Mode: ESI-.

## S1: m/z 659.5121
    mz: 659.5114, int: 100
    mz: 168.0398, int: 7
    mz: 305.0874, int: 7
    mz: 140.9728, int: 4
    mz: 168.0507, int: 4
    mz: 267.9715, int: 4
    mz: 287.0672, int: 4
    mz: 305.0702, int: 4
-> Ion formula probably C36H72N2O6P-. A better scan would help confirm this. Eluted at 2.9 min.

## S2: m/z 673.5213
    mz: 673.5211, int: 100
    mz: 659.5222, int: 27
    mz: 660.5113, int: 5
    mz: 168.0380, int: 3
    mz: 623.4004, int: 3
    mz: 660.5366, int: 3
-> Reads as inorganic or metal-containing ion. Eluted at 2.9 min.

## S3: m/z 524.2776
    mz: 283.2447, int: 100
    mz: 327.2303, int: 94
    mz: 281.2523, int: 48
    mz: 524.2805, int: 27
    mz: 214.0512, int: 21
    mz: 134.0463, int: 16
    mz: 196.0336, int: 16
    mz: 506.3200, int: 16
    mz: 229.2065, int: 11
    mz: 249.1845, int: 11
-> Tentatively the lipid LPE 22:6 (C27H44NO7P, [M-H]-). Eluted at 2.9 min.
Peak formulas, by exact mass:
- m/z 134.0463 C4H8NO4-
- m/z 214.0512 C12H8NO3-
- m/z 249.1845 C16H25O2-
- m/z 283.2447 C21H31-
- m/z 524.2805 C27H43NO7P- precursor

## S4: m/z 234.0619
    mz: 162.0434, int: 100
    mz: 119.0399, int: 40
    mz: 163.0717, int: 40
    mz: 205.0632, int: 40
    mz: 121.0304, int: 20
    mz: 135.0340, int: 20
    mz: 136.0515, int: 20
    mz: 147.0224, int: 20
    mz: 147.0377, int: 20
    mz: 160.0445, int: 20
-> The ion is C9H8N5O3-. A better scan would help confirm this. Much of the strong signal is not assigned to this ion. Eluted at 2.9 min.

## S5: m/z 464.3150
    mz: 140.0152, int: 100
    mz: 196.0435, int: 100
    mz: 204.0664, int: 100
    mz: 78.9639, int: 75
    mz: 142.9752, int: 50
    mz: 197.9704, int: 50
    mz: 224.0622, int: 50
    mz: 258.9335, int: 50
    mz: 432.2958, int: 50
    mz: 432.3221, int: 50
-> Ion formula probably C23H47NO6P-. A better scan would help confirm this. Eluted at 2.9 min.

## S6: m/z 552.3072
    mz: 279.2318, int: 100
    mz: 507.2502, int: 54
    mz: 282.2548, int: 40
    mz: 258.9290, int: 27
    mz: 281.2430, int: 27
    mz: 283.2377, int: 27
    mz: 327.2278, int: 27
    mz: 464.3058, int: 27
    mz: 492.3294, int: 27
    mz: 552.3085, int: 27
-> Likely formula C29H48NO7P ([M-H]-, ion C29H47NO7P-). Class: Glycerophospholipids. A better scan would help confirm this. Eluted at 2.9 min.
Peak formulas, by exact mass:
- m/z 279.2318 C18H31O2-
- m/z 327.2278 C15H36O5P-
- m/z 507.2502 C27H40O7P- loss of C2H7N
- m/z 552.3085 C29H47NO7P- precursor
Possible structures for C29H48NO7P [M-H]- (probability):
- CCC=CCC=CCC=CCC=CCC=CCC=CCCC(=O)OCC(O)COP(=O)(O)OCCN(C)C (in silico): 0.11
- not listed: 0.89

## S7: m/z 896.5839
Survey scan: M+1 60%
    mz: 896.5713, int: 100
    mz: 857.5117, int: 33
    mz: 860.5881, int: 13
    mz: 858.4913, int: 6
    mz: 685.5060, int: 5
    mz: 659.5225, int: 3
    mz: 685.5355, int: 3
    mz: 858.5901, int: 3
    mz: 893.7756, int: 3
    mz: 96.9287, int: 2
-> Ion formula probably C46H87ClNO13-. Another ion of the same compound would help confirm this. Eluted at 2.9 min.

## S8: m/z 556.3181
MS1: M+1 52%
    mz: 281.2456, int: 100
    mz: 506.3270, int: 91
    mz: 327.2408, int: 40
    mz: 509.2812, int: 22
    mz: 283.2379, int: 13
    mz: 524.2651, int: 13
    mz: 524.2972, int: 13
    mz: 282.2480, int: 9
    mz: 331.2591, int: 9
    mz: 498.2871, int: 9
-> Tentatively the lipid LPC 18:1 (C26H52NO7P, [M+Cl]-). A better scan would help confirm this. Eluted at 2.9 min.
Peak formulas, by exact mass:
- m/z 281.2456 C18H33O2-
- m/z 509.2812 C25H47ClO6P- loss of CH5NO

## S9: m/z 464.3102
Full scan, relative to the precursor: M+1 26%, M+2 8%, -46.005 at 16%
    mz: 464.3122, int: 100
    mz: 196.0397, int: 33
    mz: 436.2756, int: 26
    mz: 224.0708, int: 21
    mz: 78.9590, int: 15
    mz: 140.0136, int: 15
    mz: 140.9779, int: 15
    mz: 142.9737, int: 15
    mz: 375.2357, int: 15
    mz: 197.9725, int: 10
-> The ion is C23H47NO6P-. A better scan would help confirm this. Eluted at 2.9 min.

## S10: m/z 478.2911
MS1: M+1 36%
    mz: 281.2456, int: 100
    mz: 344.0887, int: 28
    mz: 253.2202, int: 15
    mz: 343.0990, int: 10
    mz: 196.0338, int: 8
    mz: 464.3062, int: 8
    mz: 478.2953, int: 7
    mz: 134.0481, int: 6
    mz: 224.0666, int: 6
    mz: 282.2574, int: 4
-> Likely formula C23H46NO7P ([M-H]-, ion C23H45NO7P-). Class: Glycerophospholipids. A better scan would help confirm this. Eluted at 2.9 min.
Peak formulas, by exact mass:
- m/z 224.0666 C7H15NO5P-
- m/z 281.2456 C18H33O2-
- m/z 478.2953 C23H45NO7P- precursor

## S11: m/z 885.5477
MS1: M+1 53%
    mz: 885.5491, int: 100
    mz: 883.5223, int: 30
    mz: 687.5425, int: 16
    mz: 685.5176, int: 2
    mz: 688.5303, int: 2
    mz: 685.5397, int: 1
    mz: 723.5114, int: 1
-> Ion formula probably C47H82O13P-. Eluted at 2.9 min.

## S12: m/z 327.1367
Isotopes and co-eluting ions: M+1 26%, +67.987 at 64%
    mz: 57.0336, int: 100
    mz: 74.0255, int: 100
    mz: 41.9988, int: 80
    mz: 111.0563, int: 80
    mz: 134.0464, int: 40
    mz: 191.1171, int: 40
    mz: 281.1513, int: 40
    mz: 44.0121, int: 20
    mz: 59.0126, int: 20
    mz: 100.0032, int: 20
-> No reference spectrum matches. Formula: undetermined. Low-mass fragments fit 111.0563 C5H7N2O-, 100.0032 C3H2NO3-, 74.0255 C2H4NO2-, 59.0126 C2H3O2-, 57.0336 C3H5O-. Commonly read as 74.0255 (glycinate), though other structures fit. Eluted at 2.9 min.

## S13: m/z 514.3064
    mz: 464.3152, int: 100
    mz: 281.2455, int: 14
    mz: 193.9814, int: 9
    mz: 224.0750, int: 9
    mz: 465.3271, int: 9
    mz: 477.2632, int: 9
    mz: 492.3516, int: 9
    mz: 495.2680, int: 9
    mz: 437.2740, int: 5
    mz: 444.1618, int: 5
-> Ion formula probably C24H50ClNO6P-. A better scan would help confirm this. Eluted at 2.9 min.

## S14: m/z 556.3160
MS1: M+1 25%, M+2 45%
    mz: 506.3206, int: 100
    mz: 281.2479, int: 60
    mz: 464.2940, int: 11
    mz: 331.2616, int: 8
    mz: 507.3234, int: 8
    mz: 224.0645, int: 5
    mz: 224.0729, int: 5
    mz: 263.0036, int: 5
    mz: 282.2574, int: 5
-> Tentatively the lipid LPC 18:1 (C26H52NO7P, [M+Cl]-). Eluted at 2.9 min.
Peak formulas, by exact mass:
- m/z 281.2479 C18H33O2-

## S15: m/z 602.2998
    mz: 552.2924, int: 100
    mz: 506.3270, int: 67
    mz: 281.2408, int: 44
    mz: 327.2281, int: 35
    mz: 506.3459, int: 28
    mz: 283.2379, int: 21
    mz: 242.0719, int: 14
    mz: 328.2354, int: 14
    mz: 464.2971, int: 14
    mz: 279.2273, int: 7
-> Ion formula probably C30H50ClNO7P-. A better scan would help confirm this. Eluted at 2.9 min.

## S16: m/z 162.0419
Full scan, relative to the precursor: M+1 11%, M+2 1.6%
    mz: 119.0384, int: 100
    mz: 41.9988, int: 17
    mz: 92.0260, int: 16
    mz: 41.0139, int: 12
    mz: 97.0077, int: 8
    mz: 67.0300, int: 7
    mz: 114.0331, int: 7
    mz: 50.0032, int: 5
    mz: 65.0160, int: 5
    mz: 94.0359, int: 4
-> Ion formula probably C6H4N5O-. Possibly formed in the source. Much of the strong signal is not assigned to this ion. Eluted at 3.0 min.

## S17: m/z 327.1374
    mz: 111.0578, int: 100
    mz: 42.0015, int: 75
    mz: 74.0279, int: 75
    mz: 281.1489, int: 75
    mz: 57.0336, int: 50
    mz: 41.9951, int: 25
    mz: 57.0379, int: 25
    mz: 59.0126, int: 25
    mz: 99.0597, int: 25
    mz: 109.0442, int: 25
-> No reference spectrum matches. Formula: undetermined. Low-mass fragments fit 59.0126 C2H3O2-, 57.0336 C3H5O-. Eluted at 3.0 min.

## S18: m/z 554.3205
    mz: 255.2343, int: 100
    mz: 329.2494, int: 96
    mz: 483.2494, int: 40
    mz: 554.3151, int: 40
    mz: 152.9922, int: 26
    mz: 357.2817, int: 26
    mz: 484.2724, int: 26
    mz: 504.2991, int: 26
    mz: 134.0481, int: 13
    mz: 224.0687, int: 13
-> Tentatively the lipid LPE 22:2 (C27H52NO7P, [M+Na-2H]-). Another ion of the same compound would help confirm this. Eluted at 3.0 min.
Peak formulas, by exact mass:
- m/z 152.9922 CH7NaO5P-
- m/z 255.2343 C16H31O2-
- m/z 329.2494 C22H33O2-
- m/z 357.2817 C24H37O2-
- m/z 483.2494 C23H41NaO7P- loss of C4H9N
- m/z 554.3151 C27H50NNaO7P- precursor

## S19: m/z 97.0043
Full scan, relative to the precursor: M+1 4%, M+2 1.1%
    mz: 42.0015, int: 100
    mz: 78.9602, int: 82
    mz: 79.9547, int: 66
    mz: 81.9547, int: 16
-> Reads as inorganic or metal-containing ion. Eluted at 3.0 min.

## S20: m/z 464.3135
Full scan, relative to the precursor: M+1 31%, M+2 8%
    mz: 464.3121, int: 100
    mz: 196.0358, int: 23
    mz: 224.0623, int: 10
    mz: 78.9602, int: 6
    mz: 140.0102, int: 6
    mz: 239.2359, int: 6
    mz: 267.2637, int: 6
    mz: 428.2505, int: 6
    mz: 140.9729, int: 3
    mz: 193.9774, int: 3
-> Likely the lipid LPE O-18:1 (C23H48NO6P, [M-H]-). Eluted at 3.0 min.
Peak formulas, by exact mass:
- m/z 78.9602 O3P-
- m/z 140.0102 C2H7NO4P-
- m/z 196.0358 C5H11NO5P-
- m/z 239.2359 C16H31O-
- m/z 464.3121 C23H47NO6P- precursor

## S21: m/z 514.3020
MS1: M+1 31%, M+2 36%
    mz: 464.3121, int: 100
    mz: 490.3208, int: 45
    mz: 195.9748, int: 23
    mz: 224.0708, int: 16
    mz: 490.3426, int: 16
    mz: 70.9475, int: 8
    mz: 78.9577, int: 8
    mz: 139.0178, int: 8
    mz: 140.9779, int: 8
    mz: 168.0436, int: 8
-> Ion formula probably C24H50ClNO6P-. A better scan would help confirm this. Eluted at 3.0 min.

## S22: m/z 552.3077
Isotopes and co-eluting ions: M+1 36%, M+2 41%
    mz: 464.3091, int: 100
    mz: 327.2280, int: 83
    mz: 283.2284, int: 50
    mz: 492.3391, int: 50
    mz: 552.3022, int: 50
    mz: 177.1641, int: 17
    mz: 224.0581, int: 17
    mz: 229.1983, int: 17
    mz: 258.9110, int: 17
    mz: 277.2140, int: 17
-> The ion is C29H47NO7P-. A better scan would help confirm this. Eluted at 3.0 min.

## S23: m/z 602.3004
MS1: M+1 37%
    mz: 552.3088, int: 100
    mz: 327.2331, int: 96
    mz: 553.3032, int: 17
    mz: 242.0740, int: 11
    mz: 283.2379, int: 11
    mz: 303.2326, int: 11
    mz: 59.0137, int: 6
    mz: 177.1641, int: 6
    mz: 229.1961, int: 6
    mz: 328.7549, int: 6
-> Ion formula probably C30H50ClNO7P-. Eluted at 3.0 min.

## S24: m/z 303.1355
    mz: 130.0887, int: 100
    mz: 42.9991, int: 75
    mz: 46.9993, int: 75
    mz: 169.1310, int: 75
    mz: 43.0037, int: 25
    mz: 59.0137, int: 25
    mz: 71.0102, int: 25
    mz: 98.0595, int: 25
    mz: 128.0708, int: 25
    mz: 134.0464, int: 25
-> The ion is C13H23N2O4S-. A better scan would help confirm this. The spectrum may be mixed. Eluted at 3.0 min.

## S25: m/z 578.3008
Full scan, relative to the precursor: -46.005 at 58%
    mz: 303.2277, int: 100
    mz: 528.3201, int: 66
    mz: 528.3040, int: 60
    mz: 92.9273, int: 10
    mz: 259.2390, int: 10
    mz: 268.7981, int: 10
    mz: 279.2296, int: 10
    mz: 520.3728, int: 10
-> Ion formula probably C25H48F3NO8P-. Another ion of the same compound would help confirm this. Eluted at 3.0 min.

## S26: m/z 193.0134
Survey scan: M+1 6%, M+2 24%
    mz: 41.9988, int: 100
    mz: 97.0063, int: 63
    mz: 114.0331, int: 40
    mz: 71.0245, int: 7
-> Likely Allantoin, NC(=O)NC1N=C(O)N=C1O (C4H6N4O3, [M+Cl]-). Eluted at 3.0 min.
Peak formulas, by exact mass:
- m/z 41.9988 CNO- cyanate
- m/z 71.0245 C2H3N2O-
- m/z 97.0063 C2H6ClO2- loss of C2N4O
Possible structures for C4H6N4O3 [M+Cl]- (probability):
- Allantoin, NC(=O)NC1N=C(O)N=C1O: 0.89
- not listed: 0.11

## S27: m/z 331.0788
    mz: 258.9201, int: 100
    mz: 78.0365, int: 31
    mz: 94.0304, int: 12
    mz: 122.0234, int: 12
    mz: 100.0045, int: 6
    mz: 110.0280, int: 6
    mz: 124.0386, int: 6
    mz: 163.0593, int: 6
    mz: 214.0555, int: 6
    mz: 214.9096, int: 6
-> Ion formula probably C17H15O7-. A better scan would help confirm this. Much of the strong signal is not assigned to this ion. Eluted at 3.0 min.

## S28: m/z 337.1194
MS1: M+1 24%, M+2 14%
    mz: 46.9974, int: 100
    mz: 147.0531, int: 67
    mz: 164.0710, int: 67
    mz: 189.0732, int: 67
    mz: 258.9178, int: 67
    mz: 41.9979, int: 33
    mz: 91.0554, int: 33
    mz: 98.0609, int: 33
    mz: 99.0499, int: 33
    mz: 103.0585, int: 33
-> Ion formula probably C19H17N2O4-. A better scan would help confirm this. Much of the strong signal is not assigned to this ion. Eluted at 3.0 min.

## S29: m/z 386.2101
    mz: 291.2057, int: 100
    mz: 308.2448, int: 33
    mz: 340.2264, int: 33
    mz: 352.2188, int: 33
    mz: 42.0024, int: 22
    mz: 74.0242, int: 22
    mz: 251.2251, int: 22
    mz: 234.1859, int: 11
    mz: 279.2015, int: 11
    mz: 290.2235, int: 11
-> Likely formula C18H33N3O4S ([M-H]-, ion C18H32N3O4S-). Class: Carboxylic acids and derivatives. Eluted at 3.0 min.
Peak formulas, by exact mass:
- m/z 74.0242 C2H4NO2-
- m/z 234.1859 C15H24NO-
- m/z 291.2057 C17H27N2O2- loss of CH5NO2S

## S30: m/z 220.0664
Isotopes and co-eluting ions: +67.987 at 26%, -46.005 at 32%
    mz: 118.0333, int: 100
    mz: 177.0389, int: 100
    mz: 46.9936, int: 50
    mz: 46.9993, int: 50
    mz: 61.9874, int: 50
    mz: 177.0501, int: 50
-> The ion is C8H14NO4S-. A better scan would help confirm this. Much of the strong signal is not assigned to this ion. Eluted at 3.0 min.

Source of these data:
Organism: Homo sapiens
Acquired on: ABI Sciex 6600 TripleTOF
Preparation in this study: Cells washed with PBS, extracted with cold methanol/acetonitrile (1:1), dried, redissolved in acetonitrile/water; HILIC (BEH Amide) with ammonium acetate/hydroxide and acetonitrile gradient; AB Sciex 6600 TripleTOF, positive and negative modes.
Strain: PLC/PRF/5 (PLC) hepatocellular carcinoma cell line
Material: Cultured cells
Genotype: circLARP2 knockout
Sample: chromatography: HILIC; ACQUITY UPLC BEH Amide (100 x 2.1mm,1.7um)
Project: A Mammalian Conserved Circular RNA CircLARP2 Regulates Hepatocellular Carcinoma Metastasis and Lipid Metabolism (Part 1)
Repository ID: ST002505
